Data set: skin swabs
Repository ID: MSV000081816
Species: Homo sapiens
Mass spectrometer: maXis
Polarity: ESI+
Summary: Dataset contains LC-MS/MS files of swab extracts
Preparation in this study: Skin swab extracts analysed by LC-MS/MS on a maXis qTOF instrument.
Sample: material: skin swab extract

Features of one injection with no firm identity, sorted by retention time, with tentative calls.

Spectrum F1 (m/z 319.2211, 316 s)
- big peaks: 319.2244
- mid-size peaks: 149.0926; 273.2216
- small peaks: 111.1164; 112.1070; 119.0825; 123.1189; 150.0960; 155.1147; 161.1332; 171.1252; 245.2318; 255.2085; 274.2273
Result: Small ions: 111.1164 C8H15+.

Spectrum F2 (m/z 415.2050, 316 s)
- big peaks: 119.0841
- mid-size peaks: 93.0704; 106.0456; 107.0852; 120.0891; 167.1034; 212.2599; 226.2132; 242.9493; 281.1436; 325.2831; 365.2550; 413.3063; 415.2079
Result: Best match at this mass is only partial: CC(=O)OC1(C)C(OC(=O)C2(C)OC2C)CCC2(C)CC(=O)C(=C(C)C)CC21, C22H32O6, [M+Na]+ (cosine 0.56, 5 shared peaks). Small ions: 93.0704 C7H9+.

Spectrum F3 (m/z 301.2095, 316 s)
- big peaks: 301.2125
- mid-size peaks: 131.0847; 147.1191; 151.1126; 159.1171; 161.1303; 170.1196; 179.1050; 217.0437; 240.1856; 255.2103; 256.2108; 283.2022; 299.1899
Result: Unknown.

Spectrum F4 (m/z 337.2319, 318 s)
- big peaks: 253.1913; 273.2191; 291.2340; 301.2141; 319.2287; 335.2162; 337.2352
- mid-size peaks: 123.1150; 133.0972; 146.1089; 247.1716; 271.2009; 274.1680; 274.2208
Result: Best ion formula, uncertain: C20H31O4+. The selected precursor is its M+2 isotope peak.

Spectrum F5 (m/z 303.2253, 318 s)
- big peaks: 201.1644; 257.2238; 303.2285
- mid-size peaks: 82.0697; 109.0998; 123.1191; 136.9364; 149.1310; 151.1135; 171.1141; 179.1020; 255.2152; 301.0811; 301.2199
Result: Ranked ion formulas (unconfirmed): C15H31N2O4+ (score 0.27, explains 48%).

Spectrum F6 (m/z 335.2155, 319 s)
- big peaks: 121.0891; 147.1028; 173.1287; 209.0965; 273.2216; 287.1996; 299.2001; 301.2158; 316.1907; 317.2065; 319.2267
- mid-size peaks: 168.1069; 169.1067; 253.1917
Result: Best ion formula, uncertain: C20H29O4+. The selected precursor is its M+2 isotope peak.

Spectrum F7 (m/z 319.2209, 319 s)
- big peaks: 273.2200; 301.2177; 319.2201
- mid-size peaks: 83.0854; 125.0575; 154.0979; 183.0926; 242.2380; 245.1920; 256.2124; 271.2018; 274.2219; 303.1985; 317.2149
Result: Best ion formula, uncertain: C20H29O3+. The selected precursor is its M+2 isotope peak.

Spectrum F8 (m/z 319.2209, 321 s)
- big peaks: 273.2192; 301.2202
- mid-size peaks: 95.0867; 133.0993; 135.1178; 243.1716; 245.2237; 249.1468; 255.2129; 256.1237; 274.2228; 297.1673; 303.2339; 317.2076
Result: Small ions: 135.1178 C10H15+, 95.0867 C7H11+.

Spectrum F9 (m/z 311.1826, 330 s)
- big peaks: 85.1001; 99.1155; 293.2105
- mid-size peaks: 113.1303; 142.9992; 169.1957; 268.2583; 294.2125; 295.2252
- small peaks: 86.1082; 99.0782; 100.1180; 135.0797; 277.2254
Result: Small ions: 169.1957 C12H25+, 99.1155 C7H15+, 85.1001 C6H13+.

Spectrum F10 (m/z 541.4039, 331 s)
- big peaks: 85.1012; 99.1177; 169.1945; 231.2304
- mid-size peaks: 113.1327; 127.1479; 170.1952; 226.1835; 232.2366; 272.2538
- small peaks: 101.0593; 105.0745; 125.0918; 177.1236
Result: Small ions: 169.1945 C12H25+, 127.1479 C9H19+, 113.1327 C8H17+, 99.1177 C7H15+, 85.1012 C6H13+.

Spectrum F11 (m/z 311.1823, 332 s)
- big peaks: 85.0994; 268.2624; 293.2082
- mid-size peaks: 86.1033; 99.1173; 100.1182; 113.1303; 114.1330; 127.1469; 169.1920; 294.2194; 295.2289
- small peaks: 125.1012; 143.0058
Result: Small ions: 127.1469 C9H19+, 99.1173 C7H15+, 85.0994 C6H13+.

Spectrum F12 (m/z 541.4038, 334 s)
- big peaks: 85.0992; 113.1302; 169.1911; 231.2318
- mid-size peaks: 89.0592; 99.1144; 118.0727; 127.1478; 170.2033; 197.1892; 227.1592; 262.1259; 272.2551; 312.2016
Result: Small ions: 127.1478 C9H19+, 89.0592 C4H9O2+, 85.0992 C6H13+.

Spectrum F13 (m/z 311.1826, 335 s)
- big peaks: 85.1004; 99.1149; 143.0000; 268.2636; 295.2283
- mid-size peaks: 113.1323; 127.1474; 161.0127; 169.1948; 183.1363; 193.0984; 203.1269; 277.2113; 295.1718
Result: Small ions: 169.1948 C12H25+, 127.1474 C9H19+, 113.1323 C8H17+, 99.1149 C7H15+, 85.1004 C6H13+.

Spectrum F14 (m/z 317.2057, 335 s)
- big peaks: 271.2058 [C17H28NaO+ (loss of CH2O2)]
- mid-size peaks: 159.0764 [C9H12NaO+]; 174.1661; 175.1487 [C13H19+]; 199.1467; 201.1616; 213.1652 [C16H21+]; 215.1392 [C13H20NaO+]; 243.2118 [C18H27+ (loss of H3NaO3)]; 253.1875; 272.2072; 273.2172 [C17H30NaO+ (loss of CO2)]; 289.2150 [C17H30NaO2+ (loss of CO)]; 297.1855
Result: Best ion formula, uncertain: C18H30NaO3+. The call may need more than this one scan. Estimated probability 0.70.

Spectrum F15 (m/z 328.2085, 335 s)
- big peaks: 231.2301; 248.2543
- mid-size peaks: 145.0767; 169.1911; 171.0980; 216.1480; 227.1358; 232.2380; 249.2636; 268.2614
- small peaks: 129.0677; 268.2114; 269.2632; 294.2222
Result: Losses from the precursor: SO3 to 248.2543.

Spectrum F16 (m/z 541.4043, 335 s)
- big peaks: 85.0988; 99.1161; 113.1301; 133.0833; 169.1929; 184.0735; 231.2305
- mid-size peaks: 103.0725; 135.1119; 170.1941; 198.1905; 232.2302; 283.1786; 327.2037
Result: Small ions: 169.1929 C12H25+, 99.1161 C7H15+.

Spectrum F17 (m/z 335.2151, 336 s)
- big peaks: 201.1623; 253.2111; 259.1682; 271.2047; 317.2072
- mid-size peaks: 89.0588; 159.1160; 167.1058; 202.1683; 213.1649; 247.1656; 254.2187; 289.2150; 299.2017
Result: Best ion formula, uncertain: C15H31N2O6+. The call may need more than this one scan.

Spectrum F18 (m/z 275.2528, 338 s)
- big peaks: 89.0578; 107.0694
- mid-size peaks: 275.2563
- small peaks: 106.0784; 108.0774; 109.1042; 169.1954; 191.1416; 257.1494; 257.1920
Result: Small ions: 169.1954 C12H25+.

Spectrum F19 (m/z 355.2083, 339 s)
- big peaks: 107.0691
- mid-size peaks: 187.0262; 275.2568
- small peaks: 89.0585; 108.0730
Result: Small ions: 107.0691 C4H11O3+, 89.0585 C4H9O2+.

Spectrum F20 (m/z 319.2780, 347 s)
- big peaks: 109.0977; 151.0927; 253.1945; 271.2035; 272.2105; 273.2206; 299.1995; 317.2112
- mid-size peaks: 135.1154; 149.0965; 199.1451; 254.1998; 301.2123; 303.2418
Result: Unassigned.

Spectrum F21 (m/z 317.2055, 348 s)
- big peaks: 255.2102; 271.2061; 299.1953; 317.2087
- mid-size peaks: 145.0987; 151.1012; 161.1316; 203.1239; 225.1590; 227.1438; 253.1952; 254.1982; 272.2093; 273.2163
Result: Best ion formula, uncertain: C15H29N2O5+. The call may need more than this one scan.

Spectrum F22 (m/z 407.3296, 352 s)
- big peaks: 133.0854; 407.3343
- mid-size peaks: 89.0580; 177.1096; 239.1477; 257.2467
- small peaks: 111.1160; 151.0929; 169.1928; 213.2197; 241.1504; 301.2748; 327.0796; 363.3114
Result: Best ion formula, uncertain: C29H43O+. May be an in-source fragment. Much of the strong signal is not assigned to this ion.

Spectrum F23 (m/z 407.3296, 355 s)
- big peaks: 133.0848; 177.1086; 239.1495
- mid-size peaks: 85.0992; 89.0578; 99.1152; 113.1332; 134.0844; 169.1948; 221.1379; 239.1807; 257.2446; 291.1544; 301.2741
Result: Small ions: 169.1948 C12H25+, 113.1332 C8H17+, 99.1152 C7H15+, 89.0578 C4H9O2+, 85.0992 C6H13+. Commonly read as 89.0578 (polyethylene glycol unit), though other structures fit.

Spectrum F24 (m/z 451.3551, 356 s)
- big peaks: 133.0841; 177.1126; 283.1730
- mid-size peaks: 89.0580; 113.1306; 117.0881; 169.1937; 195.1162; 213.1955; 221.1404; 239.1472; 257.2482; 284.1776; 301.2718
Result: Best ion formula, uncertain: C31H47O2+. The call may need more than this one scan.

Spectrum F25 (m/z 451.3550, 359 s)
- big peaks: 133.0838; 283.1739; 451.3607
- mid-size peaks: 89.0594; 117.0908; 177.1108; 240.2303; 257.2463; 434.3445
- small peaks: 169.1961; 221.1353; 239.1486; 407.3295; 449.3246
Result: Best ion formula, uncertain: C31H47O2+. The call may need more than this one scan. Much of the strong signal is not assigned to this ion.

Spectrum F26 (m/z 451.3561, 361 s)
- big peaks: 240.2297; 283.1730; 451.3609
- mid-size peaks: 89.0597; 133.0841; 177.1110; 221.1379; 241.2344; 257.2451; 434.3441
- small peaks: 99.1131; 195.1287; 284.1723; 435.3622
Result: Small ions: 89.0597 C4H9O2+. Commonly read as 89.0597 (polyethylene glycol unit), though other structures fit.

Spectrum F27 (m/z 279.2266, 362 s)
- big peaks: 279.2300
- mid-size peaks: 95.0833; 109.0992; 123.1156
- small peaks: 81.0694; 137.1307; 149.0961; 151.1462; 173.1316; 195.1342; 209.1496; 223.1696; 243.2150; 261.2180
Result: Losses from the precursor: H2O to 261.2180.

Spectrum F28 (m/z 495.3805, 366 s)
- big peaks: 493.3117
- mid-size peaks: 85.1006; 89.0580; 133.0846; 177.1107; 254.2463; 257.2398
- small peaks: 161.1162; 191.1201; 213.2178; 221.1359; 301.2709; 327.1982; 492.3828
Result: Small ions: 89.0580 C4H9O2+, 85.1006 C6H13+. Commonly read as 89.0580 (polyethylene glycol unit), though other structures fit.

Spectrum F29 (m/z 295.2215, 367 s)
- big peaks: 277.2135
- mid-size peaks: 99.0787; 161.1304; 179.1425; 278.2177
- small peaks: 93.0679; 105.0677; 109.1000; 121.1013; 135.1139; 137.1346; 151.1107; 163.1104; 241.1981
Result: Ranked ion formulas (unconfirmed): C13H31N2O5+ (score 0.22, explains 72%).
